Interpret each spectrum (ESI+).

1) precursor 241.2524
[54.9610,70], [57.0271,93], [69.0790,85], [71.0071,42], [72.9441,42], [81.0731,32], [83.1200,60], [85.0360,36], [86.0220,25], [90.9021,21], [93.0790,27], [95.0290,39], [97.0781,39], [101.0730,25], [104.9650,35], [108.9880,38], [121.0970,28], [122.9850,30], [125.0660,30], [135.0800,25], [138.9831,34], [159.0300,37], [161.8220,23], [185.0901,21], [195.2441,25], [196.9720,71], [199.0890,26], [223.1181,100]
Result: Unknown. Observed at 57.2 min.

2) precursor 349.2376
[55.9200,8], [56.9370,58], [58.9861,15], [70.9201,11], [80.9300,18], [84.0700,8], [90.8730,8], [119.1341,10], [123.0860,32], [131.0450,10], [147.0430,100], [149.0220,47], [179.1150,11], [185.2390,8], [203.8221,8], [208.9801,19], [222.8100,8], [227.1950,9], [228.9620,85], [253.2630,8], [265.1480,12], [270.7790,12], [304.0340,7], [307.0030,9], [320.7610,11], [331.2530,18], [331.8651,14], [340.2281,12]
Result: Tentative composition C21H33O4+. Much of the strong signal is not assigned to this ion. Observed at 57.3 min.

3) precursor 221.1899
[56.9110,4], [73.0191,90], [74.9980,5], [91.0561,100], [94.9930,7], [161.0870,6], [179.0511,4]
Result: Tentative composition C15H25O+. A better scan would help confirm this. Much of the strong signal is not assigned to this ion. Observed at 57.2 min.

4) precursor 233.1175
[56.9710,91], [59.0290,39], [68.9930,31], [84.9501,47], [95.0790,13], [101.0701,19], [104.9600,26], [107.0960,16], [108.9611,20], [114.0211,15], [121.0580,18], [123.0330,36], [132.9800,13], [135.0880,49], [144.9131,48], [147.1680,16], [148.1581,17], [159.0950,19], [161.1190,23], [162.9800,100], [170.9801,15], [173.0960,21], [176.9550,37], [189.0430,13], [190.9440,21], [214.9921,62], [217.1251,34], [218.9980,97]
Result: Tentative composition C14H17O3+. This ion alone may not settle the call. Much of the strong signal is not assigned to this ion. Observed at 57.3 min.

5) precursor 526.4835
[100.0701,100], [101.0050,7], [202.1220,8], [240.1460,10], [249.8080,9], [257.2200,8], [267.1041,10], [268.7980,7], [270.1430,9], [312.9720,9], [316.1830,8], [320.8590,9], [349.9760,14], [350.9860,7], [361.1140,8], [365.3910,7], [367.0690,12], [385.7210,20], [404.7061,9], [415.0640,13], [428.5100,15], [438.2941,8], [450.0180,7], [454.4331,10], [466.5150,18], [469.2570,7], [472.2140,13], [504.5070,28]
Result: Tentative composition C32H64NO4+. A better scan would help confirm this. Much of the strong signal is not assigned to this ion. Observed at 57.2 min.

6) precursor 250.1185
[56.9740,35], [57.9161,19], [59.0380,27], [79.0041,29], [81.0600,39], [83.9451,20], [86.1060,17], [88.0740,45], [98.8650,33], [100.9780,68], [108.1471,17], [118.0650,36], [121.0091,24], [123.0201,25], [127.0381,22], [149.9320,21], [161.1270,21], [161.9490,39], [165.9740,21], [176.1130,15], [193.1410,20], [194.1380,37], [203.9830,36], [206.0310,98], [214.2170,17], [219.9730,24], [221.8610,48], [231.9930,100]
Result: Not annotated. Observed at 57.3 min.

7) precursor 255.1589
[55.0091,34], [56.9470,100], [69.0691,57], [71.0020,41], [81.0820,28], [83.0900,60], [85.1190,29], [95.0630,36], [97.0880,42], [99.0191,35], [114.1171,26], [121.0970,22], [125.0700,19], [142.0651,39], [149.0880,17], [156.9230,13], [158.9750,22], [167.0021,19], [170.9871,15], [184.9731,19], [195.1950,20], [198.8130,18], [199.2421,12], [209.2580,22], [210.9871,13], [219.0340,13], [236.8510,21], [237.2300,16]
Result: Not annotated. Observed at 57.2 min.

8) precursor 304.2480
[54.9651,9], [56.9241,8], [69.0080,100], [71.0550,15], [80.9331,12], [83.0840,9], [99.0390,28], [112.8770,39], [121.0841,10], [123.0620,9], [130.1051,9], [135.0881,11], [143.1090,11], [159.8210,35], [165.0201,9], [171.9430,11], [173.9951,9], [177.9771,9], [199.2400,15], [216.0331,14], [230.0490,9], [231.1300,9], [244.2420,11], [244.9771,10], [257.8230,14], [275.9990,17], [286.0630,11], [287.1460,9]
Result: Tentative composition C16H34NO4+. This ion alone may not settle the call. Much of the strong signal is not assigned to this ion. Observed at 57.2 min.

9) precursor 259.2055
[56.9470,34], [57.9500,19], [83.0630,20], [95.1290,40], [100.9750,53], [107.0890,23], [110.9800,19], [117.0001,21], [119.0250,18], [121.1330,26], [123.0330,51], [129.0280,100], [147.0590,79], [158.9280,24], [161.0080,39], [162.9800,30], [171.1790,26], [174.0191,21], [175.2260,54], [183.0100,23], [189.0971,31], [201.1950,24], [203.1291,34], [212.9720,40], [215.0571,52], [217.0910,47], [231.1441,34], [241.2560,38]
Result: Not annotated. Observed at 57.3 min.

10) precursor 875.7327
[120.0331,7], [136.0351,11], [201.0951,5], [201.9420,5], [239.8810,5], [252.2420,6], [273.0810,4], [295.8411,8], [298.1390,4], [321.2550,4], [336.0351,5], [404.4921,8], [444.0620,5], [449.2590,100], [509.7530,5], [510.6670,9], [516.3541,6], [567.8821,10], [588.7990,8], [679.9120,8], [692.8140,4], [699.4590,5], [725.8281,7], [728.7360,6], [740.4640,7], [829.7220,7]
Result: Tentative composition C52H100NaO8+. This ion alone may not settle the call. Much of the strong signal is not assigned to this ion. Observed at 57.2 min.

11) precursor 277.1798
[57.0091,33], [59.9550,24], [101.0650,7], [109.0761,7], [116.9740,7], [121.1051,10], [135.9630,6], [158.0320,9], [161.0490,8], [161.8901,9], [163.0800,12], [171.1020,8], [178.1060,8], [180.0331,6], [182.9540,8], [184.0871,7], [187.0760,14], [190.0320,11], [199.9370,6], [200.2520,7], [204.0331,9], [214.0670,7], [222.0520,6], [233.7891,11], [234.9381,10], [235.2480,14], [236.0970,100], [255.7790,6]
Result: Tentative composition C17H25O3+. This ion alone may not settle the call. Much of the strong signal is not assigned to this ion. Observed at 57.2 min.

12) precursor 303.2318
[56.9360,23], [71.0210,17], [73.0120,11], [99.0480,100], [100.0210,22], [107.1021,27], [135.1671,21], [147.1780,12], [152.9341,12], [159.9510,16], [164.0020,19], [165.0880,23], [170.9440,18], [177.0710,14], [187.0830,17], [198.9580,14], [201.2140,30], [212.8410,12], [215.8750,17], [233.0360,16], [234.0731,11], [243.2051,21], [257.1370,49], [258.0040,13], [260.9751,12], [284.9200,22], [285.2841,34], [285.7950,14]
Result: Tentative composition C20H31O2+. Much of the strong signal is not assigned to this ion. Observed at 57.3 min.

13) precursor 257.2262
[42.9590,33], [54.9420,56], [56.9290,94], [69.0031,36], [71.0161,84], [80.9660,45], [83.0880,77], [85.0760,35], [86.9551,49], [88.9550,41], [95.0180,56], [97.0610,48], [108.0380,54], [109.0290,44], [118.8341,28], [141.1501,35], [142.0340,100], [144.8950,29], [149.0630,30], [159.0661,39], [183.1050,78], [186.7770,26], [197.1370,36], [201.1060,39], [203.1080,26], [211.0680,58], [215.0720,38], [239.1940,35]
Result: Unassigned. Observed at 57.3 min.

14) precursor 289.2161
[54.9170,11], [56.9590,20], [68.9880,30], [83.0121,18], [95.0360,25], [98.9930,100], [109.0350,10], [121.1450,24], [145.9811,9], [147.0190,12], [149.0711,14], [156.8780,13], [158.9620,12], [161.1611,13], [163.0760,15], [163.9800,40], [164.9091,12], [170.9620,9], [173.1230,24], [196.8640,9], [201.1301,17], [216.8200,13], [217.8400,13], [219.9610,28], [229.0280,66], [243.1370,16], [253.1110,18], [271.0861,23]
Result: No annotation. Observed at 57.2 min.

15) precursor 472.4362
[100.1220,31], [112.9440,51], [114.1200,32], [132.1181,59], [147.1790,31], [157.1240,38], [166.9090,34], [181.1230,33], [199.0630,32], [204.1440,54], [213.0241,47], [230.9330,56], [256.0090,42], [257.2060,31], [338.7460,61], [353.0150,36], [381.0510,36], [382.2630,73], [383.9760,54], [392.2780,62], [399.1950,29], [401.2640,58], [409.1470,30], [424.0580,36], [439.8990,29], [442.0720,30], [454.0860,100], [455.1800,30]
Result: Tentative composition C28H58NO4+. A better scan would help confirm this. Much of the strong signal is not assigned to this ion. Observed at 57.2 min.

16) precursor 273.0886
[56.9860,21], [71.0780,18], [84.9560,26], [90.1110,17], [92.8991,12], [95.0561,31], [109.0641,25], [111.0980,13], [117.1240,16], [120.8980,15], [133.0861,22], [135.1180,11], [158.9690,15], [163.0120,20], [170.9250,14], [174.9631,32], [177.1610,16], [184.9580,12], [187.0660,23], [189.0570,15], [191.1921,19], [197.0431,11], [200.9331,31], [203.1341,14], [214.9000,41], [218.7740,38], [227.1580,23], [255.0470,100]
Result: No confident match or formula. Observed at 57.3 min.

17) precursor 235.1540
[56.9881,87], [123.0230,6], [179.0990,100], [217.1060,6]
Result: Ion formula C11H23O5+; adduct and structure open. A better scan would help confirm this. Observed at 57.2 min.

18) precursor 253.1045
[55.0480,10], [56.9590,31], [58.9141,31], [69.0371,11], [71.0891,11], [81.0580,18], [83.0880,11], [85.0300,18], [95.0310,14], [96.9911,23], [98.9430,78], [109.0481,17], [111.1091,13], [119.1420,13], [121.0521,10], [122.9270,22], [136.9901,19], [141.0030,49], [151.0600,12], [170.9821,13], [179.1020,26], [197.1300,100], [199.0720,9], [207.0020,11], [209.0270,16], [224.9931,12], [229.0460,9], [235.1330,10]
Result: No annotation. Observed at 57.4 min.

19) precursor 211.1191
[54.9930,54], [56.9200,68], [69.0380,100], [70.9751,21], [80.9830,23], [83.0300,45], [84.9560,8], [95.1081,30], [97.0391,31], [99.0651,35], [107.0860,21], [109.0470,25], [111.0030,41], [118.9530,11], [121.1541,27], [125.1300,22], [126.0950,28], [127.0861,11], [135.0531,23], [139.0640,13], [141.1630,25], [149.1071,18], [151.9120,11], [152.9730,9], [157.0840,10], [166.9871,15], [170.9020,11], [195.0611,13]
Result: Not annotated. Observed at 57.3 min.

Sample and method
Organism: Homo sapiens
MS platform: Orbitrap Eclipse
Sample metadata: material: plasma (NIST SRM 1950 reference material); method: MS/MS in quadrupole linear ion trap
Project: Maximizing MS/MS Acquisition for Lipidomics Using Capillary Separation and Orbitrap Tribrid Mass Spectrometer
